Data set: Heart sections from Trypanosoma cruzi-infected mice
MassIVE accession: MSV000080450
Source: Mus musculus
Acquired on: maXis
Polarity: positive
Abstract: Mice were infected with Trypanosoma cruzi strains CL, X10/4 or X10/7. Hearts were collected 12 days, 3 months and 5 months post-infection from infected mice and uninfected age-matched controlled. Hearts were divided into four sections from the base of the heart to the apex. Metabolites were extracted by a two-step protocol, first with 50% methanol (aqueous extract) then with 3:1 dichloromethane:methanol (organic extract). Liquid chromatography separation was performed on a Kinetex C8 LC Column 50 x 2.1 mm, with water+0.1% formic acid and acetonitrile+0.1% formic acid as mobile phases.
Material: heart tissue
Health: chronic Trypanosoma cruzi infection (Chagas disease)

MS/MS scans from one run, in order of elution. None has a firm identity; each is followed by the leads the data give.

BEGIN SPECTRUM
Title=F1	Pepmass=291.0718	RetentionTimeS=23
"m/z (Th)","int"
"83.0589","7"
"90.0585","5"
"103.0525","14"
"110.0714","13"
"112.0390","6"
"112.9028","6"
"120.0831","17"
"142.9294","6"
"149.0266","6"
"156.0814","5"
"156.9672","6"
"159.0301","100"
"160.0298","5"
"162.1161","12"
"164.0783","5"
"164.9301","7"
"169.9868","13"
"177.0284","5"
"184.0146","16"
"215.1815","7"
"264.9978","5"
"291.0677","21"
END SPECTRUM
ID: [M+Na]+ of C10H12N4O5; best candidate, uncertain: Inosine, O=c1nc[nH]c2c1ncn2C1OC(CO)C(O)C1O. Class: Purine nucleosides. A better scan would help confirm this. Estimated probability 0.67.
Chance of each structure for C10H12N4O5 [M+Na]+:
- Inosine, O=c1nc[nH]c2c1ncn2C1OC(CO)C(O)C1O (0.67)
- Allopurinol riboside, OCC1OC(n2ncc3c(O)ncnc32)C(O)C1O (0.03)
- something else (0.30)
Peak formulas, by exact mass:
- 169.9868 = C4N3O5+
- 156.0814 = C9H11NNa+
- 149.0266 = C8H5O3+
- 120.0831 = C8H10N+
- 83.0589 = C2H8N2Na+

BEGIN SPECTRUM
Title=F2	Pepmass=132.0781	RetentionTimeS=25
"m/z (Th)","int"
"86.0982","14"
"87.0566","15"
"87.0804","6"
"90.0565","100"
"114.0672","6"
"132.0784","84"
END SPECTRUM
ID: Best ion formula, uncertain: C4H10N3O2+. A better scan would help confirm this. Estimated probability 0.56.
Chance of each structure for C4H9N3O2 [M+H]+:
- Creatine, CN(CC(=O)O)C(=N)N (0.45)
- something else (0.55)
Peak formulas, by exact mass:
- 132.0784 = C4H10N3O2+ (precursor)
- 114.0672 = C4H8N3O+
- 90.0565 = C3H8NO2+
- 87.0566 = C3H7N2O+

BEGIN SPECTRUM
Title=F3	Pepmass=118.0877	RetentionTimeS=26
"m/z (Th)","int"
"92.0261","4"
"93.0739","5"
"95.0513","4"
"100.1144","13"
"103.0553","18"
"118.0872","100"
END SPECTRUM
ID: Best ion formula, uncertain: C5H12NO2+. A better scan would help confirm this.

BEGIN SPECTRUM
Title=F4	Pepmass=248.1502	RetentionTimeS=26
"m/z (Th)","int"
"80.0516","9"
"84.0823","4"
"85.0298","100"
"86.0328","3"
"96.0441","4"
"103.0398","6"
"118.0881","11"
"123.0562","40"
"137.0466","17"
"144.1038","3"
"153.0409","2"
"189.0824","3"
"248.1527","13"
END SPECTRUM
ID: A weak lead: CAR 4:0;O, C11H21NO5, [M+H]+. Estimated probability 0.57.
Peak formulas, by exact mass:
- 248.1527 = C11H22NO5+ (precursor)
- 137.0466 = C4H9O5+
- 118.0881 = C5H12NO2+
- 103.0398 = C4H7O3+
- 85.0298 = C4H5O2+
- 84.0823 = C5H10N+
- 80.0516 = C5H6N+

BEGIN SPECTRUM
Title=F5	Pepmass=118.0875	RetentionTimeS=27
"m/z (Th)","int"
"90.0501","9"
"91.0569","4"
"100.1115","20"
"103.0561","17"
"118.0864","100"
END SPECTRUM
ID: Best ion formula, uncertain: C5H12NO2+.

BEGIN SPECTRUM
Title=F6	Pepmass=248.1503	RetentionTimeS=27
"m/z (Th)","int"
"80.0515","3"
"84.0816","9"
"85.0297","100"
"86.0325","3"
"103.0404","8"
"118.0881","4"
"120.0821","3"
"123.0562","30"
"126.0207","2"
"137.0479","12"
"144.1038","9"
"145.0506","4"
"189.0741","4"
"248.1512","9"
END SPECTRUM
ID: Best ion formula, uncertain: C11H22NO5+. Estimated probability 0.89.
Peak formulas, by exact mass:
- 248.1512 = C11H22NO5+ (precursor)
- 144.1038 = C7H14NO2+
- 118.0881 = C5H12NO2+
- 103.0404 = C4H7O3+
- 85.0297 = C4H5O2+
- 84.0816 = C5H10N+

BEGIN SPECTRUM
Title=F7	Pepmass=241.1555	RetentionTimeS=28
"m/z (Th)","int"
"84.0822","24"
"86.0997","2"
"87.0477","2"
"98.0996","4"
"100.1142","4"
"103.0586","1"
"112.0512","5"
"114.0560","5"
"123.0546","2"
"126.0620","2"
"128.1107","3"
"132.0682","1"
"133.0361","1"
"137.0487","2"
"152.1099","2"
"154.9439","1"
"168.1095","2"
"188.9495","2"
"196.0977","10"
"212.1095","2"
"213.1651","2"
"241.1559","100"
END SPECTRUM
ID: Best ion formula, uncertain: C12H21N2O3+. A better scan would help confirm this. Estimated probability 0.76.
Peak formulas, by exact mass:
- 241.1559 = C12H21N2O3+ (precursor)
- 196.0977 = C10H14NO3+
- 152.1099 = C9H14NO+
- 132.0682 = C5H10NO3+
- 114.0560 = C5H8NO2+
- 100.1142 = C6H14N+
- 84.0822 = C5H10N+

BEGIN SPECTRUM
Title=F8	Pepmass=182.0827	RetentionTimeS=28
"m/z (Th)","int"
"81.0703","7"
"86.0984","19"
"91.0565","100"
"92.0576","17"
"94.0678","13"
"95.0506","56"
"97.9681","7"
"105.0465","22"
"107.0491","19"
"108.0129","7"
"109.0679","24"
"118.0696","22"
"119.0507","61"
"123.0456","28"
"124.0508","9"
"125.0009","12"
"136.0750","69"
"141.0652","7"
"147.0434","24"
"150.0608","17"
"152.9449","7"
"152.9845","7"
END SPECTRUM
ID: [M+H]+ of C9H11NO3, probably Tyrosine, NC(Cc1ccc(O)cc1)C(=O)O. Class: Carboxylic acids and derivatives. A better scan would help confirm this. Estimated probability 0.85.
Chance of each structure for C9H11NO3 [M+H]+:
- Tyrosine, NC(Cc1ccc(O)cc1)C(=O)O (0.85)
- something else (0.15)
Peak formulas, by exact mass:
- 123.0456 = C7H7O2+
- 119.0507 = C8H7O+
- 107.0491 = C7H7O+ hydroxybenzyl
- 95.0506 = C6H7O+
- 94.0678 = C6H8N+
- 91.0565 = C7H7+ benzyl/tropylium
- 81.0703 = C6H9+

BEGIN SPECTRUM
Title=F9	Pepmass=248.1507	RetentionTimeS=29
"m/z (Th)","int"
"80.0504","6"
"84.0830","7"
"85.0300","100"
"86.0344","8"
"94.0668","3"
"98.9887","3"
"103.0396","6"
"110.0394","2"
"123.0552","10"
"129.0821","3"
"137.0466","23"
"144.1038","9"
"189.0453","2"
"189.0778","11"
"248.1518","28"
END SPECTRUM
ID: A weak lead: CAR 4:0;O, C11H21NO5, [M+H]+. Estimated probability 0.68.
Peak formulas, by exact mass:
- 248.1518 = C11H22NO5+ (precursor)
- 189.0778 = C8H13O5+
- 144.1038 = C7H14NO2+
- 137.0466 = C4H9O5+
- 103.0396 = C4H7O3+
- 85.0300 = C4H5O2+
- 84.0830 = C5H10N+
- 80.0504 = C5H6N+

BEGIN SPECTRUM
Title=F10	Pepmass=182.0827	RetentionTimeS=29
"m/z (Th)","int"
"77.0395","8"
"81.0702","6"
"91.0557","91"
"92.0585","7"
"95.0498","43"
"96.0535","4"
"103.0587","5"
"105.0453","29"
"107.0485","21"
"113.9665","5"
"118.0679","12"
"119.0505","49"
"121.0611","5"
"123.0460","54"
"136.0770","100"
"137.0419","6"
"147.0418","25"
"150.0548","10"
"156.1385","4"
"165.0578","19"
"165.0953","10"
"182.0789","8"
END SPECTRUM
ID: [M+H]+ of C9H11NO3, probably Tyrosine, NC(Cc1ccc(O)cc1)C(=O)O. Class: Carboxylic acids and derivatives. Estimated probability 0.89.
Chance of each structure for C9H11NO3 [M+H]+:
- Tyrosine, NC(Cc1ccc(O)cc1)C(=O)O (0.89)
- something else (0.11)
Peak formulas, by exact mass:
- 165.0578 = C9H9O3+
- 150.0548 = C8H8NO2+
- 136.0770 = C8H10NO+ tyrosine immonium
- 123.0460 = C7H7O2+
- 119.0505 = C8H7O+
- 118.0679 = C8H8N+
- 107.0485 = C7H7O+ hydroxybenzyl
- 95.0498 = C6H7O+
- 91.0557 = C7H7+ benzyl/tropylium
- 81.0702 = C6H9+
- 77.0395 = C6H5+ phenyl

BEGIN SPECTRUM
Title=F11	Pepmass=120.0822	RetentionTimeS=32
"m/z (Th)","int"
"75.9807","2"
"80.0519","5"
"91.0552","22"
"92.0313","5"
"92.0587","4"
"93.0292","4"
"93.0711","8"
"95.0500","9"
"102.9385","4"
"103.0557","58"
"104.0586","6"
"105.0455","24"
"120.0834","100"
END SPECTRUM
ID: Composition C8H10N+; not identified further. A better scan would help confirm this. Estimated probability 0.95.
Peak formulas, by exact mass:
- 120.0834 = C8H10N+ (precursor)
- 103.0557 = C8H7+
- 93.0711 = C7H9+
- 91.0552 = C7H7+
- 80.0519 = C5H6N+

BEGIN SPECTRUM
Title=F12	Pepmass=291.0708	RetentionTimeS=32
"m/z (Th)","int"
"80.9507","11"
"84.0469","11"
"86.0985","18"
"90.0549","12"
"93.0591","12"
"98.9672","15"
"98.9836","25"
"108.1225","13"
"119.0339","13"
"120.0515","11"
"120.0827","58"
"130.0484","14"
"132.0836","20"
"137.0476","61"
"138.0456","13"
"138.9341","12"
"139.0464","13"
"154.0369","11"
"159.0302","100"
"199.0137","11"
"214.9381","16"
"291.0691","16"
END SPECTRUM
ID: [M+Na]+ of C10H12N4O5; best candidate, uncertain: Inosine, O=c1nc[nH]c2c1ncn2C1OC(CO)C(O)C1O. A better scan would help confirm this. Estimated probability 0.62.
Chance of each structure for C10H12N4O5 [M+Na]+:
- Inosine, O=c1nc[nH]c2c1ncn2C1OC(CO)C(O)C1O (0.62)
- Allopurinol riboside, OCC1OC(n2ncc3c(O)ncnc32)C(O)C1O (0.03)
- something else (0.35)
Peak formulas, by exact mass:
- 132.0836 = C9H10N+
- 120.0827 = C8H10N+
- 90.0549 = C3H8NO2+
- 84.0469 = C4H6NO+

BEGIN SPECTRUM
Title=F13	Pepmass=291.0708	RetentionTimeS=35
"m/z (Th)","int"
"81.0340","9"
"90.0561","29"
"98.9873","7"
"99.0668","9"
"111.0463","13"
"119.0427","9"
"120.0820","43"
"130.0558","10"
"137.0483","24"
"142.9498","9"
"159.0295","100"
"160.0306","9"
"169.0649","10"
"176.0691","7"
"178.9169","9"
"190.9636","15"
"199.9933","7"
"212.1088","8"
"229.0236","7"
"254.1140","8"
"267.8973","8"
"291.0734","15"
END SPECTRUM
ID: [M+Na]+ of C10H12N4O5; best candidate, uncertain: Inosine, O=c1nc[nH]c2c1ncn2C1OC(CO)C(O)C1O. A better scan would help confirm this. Estimated probability 0.56.
Chance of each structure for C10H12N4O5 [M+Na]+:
- Inosine, O=c1nc[nH]c2c1ncn2C1OC(CO)C(O)C1O (0.56)
- Allopurinol riboside, OCC1OC(n2ncc3c(O)ncnc32)C(O)C1O (0.03)
- something else (0.41)
Peak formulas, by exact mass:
- 291.0734 = C10H12N4NaO5+ (precursor)
- 229.0236 = C9H6N2NaO4+
- 159.0295 = C5H4N4NaO+
- 137.0483 = C5H5N4O+
- 120.0820 = C8H10N+
- 111.0463 = C6H7O2+
- 90.0561 = C3H8NO2+
- 81.0340 = C5H5O+

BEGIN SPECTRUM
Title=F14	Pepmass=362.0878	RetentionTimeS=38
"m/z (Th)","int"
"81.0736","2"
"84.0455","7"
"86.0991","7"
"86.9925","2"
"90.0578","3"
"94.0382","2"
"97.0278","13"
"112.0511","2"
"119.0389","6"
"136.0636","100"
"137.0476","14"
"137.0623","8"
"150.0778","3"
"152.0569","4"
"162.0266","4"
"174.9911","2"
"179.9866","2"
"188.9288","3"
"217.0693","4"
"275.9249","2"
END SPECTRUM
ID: C11H17N5O7P+; most likely C11H16N5O7P as [M+H]+. No structure assigned. Estimated probability 0.85.
Chance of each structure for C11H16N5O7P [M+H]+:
- COP(=O)(O)OCC1OC(n2cnc3c(N)ncnc32)C(O)C1O (0.30)
- something else (0.70)
Peak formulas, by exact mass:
- 137.0623 = C8H9O2+
- 86.0991 = C5H12N+
- 84.0455 = C4H6NO+

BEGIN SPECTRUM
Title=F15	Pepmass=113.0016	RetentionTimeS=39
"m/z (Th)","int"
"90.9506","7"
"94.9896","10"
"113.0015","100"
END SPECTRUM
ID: [M+H]+ of CH5O4P; best candidate, uncertain: Methyl dihydrogen phosphate, COP(=O)(O)O. A better scan would help confirm this. Estimated probability 0.53.
Chance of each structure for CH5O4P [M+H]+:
- Methyl dihydrogen phosphate, COP(=O)(O)O (0.53)
- (Hydroxymethyl)phosphonic acid, O=P(O)(O)CO (0.04)
- something else (0.43)
Peak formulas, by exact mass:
- 113.0015 = CH6O4P+ (precursor)
- 94.9896 = CH4O3P+

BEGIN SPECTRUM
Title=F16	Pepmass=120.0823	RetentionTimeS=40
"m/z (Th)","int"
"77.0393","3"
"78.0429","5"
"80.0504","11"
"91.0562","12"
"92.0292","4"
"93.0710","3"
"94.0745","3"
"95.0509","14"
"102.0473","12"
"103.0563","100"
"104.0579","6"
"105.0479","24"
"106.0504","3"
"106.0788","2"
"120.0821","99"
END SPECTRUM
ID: Best ion formula, uncertain: C8H10N+. A better scan would help confirm this. Estimated probability 0.70.
Peak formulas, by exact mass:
- 120.0821 = C8H10N+ (precursor)
- 103.0563 = C8H7+
- 91.0562 = C7H7+
- 80.0504 = C5H6N+

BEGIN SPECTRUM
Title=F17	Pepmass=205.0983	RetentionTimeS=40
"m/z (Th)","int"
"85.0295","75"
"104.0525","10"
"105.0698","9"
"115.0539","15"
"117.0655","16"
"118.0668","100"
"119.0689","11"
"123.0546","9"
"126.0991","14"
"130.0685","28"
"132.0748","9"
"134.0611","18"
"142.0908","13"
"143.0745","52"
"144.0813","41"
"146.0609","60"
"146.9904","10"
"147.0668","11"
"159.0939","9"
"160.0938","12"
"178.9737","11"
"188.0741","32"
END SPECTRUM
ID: C11H13N2O2+; most likely C11H12N2O2 as [M+H]+. No structure assigned. Estimated probability 0.90.
Chance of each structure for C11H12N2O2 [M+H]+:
- Tryptophan, NC(Cc1c[nH]c2ccccc12)C(=O)O (0.36)
- something else (0.64)
Peak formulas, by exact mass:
- 188.0741 = C11H10NO2+
- 159.0939 = C10H11N2+
- 146.0609 = C9H8NO+
- 144.0813 = C10H10N+
- 134.0611 = C8H8NO+
- 123.0546 = C6H7N2O+
- 118.0668 = C8H8N+
- 117.0655 = C4H9N2O2+
- 115.0539 = C9H7+
- 105.0698 = C8H9+
- 85.0295 = C4H5O2+

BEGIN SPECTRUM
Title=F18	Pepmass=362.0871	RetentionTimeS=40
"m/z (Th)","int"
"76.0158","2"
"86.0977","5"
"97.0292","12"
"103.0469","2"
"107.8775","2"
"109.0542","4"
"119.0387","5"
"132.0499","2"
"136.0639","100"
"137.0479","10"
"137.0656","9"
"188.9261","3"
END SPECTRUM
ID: C11H17N5O7P+; most likely C11H16N5O7P as [M+H]+. No structure assigned. Estimated probability 0.85.
Chance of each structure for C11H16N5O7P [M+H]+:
- COP(=O)(O)OCC1OC(n2cnc3c(N)ncnc32)C(O)C1O (0.30)
- something else (0.70)
Peak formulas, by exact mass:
- 97.0292 = C5H5O2+
- 86.0977 = C5H12N+

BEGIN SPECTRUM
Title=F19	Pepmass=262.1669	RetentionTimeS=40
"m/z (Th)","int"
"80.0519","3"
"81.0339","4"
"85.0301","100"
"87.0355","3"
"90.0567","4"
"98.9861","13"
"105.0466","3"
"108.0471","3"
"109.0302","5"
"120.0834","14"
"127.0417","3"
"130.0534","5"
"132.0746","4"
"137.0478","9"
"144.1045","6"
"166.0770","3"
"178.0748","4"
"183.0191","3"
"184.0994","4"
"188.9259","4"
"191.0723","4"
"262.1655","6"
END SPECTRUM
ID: Best ion formula, uncertain: C12H24NO5+. A better scan would help confirm this. Estimated probability 0.74.
Peak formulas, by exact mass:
- 262.1655 = C12H24NO5+ (precursor)
- 184.0994 = C9H14NO3+
- 144.1045 = C7H14NO2+
- 120.0834 = C8H10N+
- 109.0302 = C6H5O2+
- 90.0567 = C3H8NO2+
- 85.0301 = C4H5O2+
- 81.0339 = C5H5O+

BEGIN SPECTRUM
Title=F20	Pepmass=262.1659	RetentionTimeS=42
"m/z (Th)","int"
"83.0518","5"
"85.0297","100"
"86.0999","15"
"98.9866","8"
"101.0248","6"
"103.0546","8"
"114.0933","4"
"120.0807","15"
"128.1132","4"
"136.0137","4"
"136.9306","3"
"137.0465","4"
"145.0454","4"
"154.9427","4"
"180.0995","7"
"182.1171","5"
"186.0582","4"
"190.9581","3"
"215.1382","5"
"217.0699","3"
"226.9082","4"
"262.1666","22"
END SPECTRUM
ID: C12H24NO5+; most likely C12H23NO5 as [M+H]+. No structure assigned. A better scan would help confirm this. Estimated probability 0.70.
Peak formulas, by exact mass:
- 262.1666 = C12H24NO5+ (precursor)
- 137.0465 = C4H9O5+
- 120.0807 = C8H10N+
- 114.0933 = C6H12NO+
- 103.0546 = C8H7+
- 101.0248 = C4H5O3+
- 85.0297 = C4H5O2+
- 83.0518 = C5H7O+

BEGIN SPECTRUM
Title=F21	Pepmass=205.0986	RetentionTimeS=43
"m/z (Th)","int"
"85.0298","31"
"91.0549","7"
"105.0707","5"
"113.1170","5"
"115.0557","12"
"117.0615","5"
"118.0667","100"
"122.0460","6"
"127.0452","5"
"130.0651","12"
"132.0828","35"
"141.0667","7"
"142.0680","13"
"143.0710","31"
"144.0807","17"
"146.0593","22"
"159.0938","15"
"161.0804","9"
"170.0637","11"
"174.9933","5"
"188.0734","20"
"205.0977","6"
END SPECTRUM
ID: [M+H]+ of C11H12N2O2; best candidate, uncertain: Tryptophan, NC(Cc1c[nH]c2ccccc12)C(=O)O. Class: Indoles and derivatives. Estimated probability 0.68.
Chance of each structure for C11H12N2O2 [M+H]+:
- Tryptophan, NC(Cc1c[nH]c2ccccc12)C(=O)O (0.68)
- something else (0.32)
Peak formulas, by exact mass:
- 205.0977 = C11H13N2O2+ (precursor)
- 188.0734 = C11H10NO2+
- 170.0637 = C11H8NO+
- 159.0938 = C10H11N2+
- 144.0807 = C10H10N+
- 142.0680 = C10H8N+
- 141.0667 = C6H9N2O2+
- 132.0828 = C9H10N+
- 130.0651 = C9H8N+
- 118.0667 = C8H8N+
- 115.0557 = C9H7+
- 105.0707 = C8H9+
- 91.0549 = C7H7+
- 85.0298 = C4H5O2+

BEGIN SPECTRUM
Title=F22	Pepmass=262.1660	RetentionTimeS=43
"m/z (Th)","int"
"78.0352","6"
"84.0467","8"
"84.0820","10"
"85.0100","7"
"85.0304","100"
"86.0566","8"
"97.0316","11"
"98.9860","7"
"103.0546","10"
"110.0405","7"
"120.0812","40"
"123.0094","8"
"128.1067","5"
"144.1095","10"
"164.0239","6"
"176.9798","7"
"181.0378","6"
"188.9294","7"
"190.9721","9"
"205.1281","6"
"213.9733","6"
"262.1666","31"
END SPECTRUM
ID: Best ion formula, uncertain: C12H24NO5+. A better scan would help confirm this. Estimated probability 0.77.
Peak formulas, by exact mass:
- 262.1666 = C12H24NO5+ (precursor)
- 128.1067 = C7H14NO+
- 120.0812 = C8H10N+
- 103.0546 = C8H7+
- 85.0304 = C4H5O2+
- 84.0820 = C5H10N+
- 84.0467 = C4H6NO+
- 78.0352 = C5H4N+
